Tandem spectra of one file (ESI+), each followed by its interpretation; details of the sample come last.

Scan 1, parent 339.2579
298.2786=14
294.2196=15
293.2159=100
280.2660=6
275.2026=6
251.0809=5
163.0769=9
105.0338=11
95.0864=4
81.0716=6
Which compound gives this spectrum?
Losses from the precursor: C2H6O to 293.2159. Low-mass fragments fit 81.0716 C6H9+. tR 7.5 min.

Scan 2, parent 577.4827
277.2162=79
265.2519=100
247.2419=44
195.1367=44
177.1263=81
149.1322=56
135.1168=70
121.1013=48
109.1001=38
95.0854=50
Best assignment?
Best ion formula, uncertain: C36H65O5+. tR 10.4 min.

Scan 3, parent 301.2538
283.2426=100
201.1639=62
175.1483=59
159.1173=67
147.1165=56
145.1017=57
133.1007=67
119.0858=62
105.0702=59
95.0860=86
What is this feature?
Losses from the precursor: H2O to 283.2426. Ion formula C21H33O+; adduct and structure open. This scan alone may not settle the call. tR 5.3 min.

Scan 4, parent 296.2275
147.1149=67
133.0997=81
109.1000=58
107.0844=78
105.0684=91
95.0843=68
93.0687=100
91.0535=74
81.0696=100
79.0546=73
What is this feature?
Not annotated. tR 5.9 min.

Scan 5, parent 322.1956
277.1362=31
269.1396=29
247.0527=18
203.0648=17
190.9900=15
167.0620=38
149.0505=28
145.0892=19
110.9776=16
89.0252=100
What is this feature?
Losses from the precursor: C2H7N to 277.1362. tR 7.5 min.

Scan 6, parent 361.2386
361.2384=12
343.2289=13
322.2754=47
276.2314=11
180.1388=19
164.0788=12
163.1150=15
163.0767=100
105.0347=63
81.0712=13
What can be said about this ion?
Losses from the precursor: H2O to 343.2289. Best ion formula, uncertain: C22H33O4+. tR 7.9 min.

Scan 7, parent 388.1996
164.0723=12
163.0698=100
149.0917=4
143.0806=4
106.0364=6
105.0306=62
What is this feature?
Best ion formula, uncertain: C18H30NO8+. This spectrum alone may not be enough to confirm it. tR 6.8 min.

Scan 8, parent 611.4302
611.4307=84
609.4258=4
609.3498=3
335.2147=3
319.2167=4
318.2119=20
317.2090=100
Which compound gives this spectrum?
Best ion formula, uncertain: C36H60NaO6+. tR 9.1 min.

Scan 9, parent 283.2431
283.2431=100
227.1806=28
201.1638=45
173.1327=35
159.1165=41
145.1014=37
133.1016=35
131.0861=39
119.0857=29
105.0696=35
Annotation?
Losses from the precursor: C4H8 to 227.1806. Assigned ions: 201.1638 C15H21+, 159.1165 C12H15+, 145.1014 C11H13+, 133.1016 C10H13+, 131.0861 C10H11+, 105.0696 C8H9+. Best ion formula, uncertain: C21H31+. tR 5.3 min.

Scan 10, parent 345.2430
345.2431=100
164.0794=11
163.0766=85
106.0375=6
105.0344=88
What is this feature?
Best ion formula, uncertain: C20H34NaO3+. This ion alone may not settle the call. tR 8.0 min.

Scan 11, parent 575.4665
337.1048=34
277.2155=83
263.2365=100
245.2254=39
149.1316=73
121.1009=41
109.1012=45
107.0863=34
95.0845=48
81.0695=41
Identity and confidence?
Best ion formula, uncertain: C36H63O5+. tR 10.1 min.

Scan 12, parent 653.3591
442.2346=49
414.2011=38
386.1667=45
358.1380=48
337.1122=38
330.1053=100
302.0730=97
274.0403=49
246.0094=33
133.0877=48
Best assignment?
Unassigned. tR 7.5 min.

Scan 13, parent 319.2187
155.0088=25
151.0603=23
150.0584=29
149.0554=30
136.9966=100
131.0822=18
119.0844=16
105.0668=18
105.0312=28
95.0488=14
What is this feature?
Not annotated. tR 6.5 min.

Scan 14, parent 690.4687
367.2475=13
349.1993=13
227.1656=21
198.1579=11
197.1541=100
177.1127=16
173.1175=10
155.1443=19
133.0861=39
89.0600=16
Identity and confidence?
Best ion formula, uncertain: C32H68NO14+. This scan alone may not settle the call. tR 5.2 min.

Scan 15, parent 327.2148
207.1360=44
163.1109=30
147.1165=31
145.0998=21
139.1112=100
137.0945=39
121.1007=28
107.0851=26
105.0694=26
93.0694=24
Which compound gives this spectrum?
Best ion formula, uncertain: C18H31O5+. tR 5.7 min.

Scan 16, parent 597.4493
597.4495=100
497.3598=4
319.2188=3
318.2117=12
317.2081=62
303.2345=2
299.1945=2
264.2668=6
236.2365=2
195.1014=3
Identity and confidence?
Candidate ion formulas, none certain: C33H61N2O7+ 0.10. tR 10.1 min.

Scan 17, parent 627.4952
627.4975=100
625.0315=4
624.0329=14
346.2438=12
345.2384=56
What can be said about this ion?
C38H68NaO5+; most likely C38H68O5 as [M+Na]+. No structure assigned. tR 11.5 min.

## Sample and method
Species: Homo sapiens
Acquired on: maXis
Preparation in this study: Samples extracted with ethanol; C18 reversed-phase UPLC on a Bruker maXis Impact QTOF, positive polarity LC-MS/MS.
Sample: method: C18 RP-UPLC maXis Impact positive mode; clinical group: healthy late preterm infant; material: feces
Tags: SEED, untargeted metabolomics, skin, fecal, oral
